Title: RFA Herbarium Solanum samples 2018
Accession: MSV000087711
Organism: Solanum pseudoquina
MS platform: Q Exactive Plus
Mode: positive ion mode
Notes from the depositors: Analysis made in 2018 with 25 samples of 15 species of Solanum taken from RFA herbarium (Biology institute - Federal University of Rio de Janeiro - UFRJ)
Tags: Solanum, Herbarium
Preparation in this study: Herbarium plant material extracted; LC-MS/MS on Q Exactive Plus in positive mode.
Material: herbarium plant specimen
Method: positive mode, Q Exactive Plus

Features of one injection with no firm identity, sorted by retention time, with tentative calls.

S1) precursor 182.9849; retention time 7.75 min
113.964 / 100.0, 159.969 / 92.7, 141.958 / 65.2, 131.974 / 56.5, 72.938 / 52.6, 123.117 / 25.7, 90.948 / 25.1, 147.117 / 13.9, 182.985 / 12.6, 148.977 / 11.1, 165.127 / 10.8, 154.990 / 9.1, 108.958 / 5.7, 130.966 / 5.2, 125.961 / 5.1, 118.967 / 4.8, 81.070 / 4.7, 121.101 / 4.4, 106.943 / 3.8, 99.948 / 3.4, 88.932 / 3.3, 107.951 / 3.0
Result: Likely inorganic or metal-containing ion.

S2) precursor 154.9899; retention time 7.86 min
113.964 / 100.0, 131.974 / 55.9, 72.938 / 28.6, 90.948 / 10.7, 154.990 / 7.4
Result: Likely inorganic or metal-containing ion.

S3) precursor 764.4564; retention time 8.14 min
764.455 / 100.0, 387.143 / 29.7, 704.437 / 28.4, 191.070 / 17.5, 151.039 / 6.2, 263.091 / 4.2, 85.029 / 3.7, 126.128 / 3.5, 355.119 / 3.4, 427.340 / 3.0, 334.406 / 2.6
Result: Tentative composition C41H66NO12+.
Annotated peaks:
- 85.029 C4H5O2+
- 126.128 C8H16N+
- 151.039 C8H7O3+
- 191.070 C11H11O3+
- 263.091 C14H15O5+
- 355.119 C23H17NO3+•
- 387.143 C21H23O7+
- 704.437 C39H62NO10+ loss of C2H4O2
- 764.455 C41H66NO12+ precursor
